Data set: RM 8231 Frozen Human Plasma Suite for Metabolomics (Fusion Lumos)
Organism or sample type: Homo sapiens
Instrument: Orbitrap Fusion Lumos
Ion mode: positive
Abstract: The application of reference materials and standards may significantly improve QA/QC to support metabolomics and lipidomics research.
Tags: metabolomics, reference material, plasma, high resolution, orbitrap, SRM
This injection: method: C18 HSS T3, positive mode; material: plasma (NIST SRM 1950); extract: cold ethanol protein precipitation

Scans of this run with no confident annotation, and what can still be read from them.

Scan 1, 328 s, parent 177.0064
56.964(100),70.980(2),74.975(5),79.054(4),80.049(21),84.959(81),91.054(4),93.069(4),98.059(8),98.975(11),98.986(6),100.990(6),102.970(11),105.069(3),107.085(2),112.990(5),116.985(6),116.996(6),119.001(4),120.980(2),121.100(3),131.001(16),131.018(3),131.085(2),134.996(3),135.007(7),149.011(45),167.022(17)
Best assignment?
Reads as calcium adduct ion (CaC4H9O5+).

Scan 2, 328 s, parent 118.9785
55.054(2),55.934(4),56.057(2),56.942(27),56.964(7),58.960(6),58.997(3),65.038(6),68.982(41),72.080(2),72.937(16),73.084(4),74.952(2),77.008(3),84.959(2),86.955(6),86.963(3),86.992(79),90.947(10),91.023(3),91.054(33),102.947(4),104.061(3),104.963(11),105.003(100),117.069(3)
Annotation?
Reads as iron adduct ion (FeC2H7O2+). This scan alone may not settle the call.

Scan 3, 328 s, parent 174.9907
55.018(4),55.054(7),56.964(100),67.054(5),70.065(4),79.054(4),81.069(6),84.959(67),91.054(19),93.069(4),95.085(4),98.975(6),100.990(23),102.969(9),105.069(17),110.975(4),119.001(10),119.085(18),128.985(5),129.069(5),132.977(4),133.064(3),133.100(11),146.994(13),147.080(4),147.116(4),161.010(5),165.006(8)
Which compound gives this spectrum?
Losses from the precursor: CO to 146.994, C2H2O3 to 100.990.

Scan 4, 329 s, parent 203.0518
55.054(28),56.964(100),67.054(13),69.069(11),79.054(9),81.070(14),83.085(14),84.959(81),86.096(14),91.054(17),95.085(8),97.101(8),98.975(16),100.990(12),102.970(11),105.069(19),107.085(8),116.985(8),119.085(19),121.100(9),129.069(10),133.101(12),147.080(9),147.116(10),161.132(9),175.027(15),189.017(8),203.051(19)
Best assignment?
Small ions: 129.069 C10H9+, 105.069 C8H9+, 91.054 C7H7+, 79.054 C6H7+.

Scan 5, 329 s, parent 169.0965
55.018(5) C3H3O+,55.054(8) C4H7+,56.049(5) C3H6N+,56.964(22),60.938(8),67.054(15) C5H7+,70.065(100) C4H8N+,72.044(19) C3H6NO+,79.054(11) C6H7+,81.069(16) C6H9+,84.959(9),86.955(7),86.963(5),95.085(11) C7H11+,96.080(5) C6H10N+,106.943(9),108.959(5),109.064(11) C7H9O+,123.080(12),133.075(19) C8H9N2+,141.040(8),141.069(13),141.102(5) C7H13N2O+,151.086(11) C8H11N2O+,153.069(6),154.077(9),154.941(7),169.097(52) C8H13N2O2+ (precursor)
Identity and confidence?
C8H13N2O2+; most likely C8H12N2O2 as [M+H]+. No structure assigned.
Chance of each structure for C8H12N2O2 [M+H]+: Cyclo(-Ala-Pro), CC1N=C(O)C2CCCN2C1=O 49%; other 51%

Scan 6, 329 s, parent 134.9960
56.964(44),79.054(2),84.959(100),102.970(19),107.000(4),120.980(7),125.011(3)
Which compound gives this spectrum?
Reads as calcium adduct ion (CaC2H7O4+).

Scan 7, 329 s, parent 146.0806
55.054(25) C4H7+,55.934(15),56.049(28) C3H6N+,56.965(22),58.065(20) C3H8N+,58.995(28),70.065(31) C4H8N+,72.044(15) C3H6NO+,72.052(17),80.049(19) C5H6N+,81.033(21) C5H5O+,82.065(48) C5H8N+,83.048(27) C5H7O+,84.044(19) C4H6NO+,84.959(18),86.059(20) C4H8NO+,88.021(21),91.054(61),100.021(23),100.047(33),100.075(71) C5H10NO+,100.111(34),110.059(17) C6H8NO+,117.056(16),118.032(18),118.064(100),128.070(33) C6H10NO2+,146.081(36) C6H12NO3+ (precursor)
What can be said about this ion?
Ion formula probably C6H12NO3+.

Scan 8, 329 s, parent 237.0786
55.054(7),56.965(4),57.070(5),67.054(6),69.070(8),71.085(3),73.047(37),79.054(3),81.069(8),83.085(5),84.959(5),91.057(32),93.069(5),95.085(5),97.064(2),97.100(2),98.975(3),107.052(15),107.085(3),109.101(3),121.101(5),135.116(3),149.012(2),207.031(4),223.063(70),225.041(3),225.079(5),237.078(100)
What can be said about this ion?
Reads as siloxane background ion.

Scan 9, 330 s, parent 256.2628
55.054(3) C4H7+,56.965(2),57.069(18) C4H9+,69.069(4) C5H9+,71.085(4) C5H11+,74.059(6) C3H8NO+,83.085(2) C6H11+,84.959(9),88.075(21) C4H10NO+,102.091(11) C5H12NO+,108.044(3),116.106(4) C6H14NO+,229.000(3),240.086(2),249.012(2),256.263(100) C16H34NO+ (precursor)
What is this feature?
[M+H]+ of C16H33NO; probably Palmitamide, CCCCCCCCCCCCCCCC(N)=O or a near isomer. Likely class: Fatty Acyls.
Chance of each structure for C16H33NO [M+H]+: Palmitamide, CCCCCCCCCCCCCCCC(N)=O 45%; other 55%

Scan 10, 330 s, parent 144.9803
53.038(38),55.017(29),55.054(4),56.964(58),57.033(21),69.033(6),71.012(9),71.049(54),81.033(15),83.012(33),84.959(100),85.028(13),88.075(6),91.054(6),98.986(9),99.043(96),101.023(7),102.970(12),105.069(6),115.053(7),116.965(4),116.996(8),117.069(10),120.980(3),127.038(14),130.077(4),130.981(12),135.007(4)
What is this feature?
Losses from the precursor: C2H2O to 102.970, C2H4O2 to 84.959. Small ions: 83.012 C4H3O2+.

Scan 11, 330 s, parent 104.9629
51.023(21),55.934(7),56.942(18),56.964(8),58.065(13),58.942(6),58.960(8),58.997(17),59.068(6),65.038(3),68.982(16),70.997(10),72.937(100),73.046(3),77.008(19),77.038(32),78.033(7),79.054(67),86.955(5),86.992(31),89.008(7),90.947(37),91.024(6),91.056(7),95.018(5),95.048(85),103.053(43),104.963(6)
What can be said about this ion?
Losses from the precursor: CH4O to 72.937.

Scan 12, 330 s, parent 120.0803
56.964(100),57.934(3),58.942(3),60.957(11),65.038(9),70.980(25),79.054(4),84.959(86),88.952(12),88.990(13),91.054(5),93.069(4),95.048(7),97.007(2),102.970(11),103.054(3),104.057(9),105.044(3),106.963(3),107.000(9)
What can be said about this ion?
The ion is C8H10N+. This scan alone may not settle the call. Much of the strong signal is not assigned to this ion.

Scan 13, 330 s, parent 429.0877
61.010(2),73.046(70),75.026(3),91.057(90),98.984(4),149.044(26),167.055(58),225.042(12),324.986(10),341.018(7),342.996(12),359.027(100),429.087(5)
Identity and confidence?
Reads as siloxane background ion.

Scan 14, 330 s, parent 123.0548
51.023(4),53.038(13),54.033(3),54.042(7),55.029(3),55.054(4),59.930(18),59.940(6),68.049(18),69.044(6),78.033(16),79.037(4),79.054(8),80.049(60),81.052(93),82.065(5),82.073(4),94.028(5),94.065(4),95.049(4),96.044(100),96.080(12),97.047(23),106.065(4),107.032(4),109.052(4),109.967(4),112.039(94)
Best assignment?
C6H7N2O+; most likely C6H6N2O as [M+H]+. No structure assigned. Much of the strong signal is not assigned to this ion.

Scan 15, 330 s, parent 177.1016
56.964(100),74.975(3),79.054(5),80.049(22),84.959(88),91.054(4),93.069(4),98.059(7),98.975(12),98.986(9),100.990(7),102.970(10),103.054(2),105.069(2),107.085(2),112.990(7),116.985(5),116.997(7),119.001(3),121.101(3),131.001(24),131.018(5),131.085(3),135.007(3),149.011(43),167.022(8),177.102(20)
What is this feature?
The ion is C10H13N2O+. Much of the strong signal is not assigned to this ion.

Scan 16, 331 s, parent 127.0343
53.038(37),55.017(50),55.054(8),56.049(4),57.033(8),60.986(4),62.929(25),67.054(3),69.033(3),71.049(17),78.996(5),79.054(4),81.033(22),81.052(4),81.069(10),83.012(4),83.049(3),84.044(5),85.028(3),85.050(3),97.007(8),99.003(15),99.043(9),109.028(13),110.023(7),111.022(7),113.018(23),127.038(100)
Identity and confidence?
Losses from the precursor: C2H4 to 99.003. Small ions: 71.049 C4H7O+, 57.033 C3H5O+, 55.054 C4H7+.

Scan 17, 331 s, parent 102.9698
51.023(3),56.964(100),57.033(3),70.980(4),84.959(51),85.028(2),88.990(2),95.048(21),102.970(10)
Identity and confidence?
Reads as calcium adduct ion (CaCH3O3+).

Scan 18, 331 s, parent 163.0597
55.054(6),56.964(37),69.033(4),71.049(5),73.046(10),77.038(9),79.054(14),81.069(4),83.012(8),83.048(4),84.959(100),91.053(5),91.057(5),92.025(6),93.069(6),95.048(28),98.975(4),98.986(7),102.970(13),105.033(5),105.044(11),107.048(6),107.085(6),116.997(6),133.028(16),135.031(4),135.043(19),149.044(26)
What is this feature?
Ion formula probably C6H11O5+. Much of the strong signal is not assigned to this ion.

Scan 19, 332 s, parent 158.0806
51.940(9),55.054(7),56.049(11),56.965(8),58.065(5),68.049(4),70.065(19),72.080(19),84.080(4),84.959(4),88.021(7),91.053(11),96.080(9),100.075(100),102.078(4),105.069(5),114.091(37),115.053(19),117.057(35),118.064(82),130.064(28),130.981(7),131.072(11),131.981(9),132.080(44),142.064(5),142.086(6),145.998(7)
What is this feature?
The ion is C7H12NO3+. This scan alone may not settle the call. Much of the strong signal is not assigned to this ion.
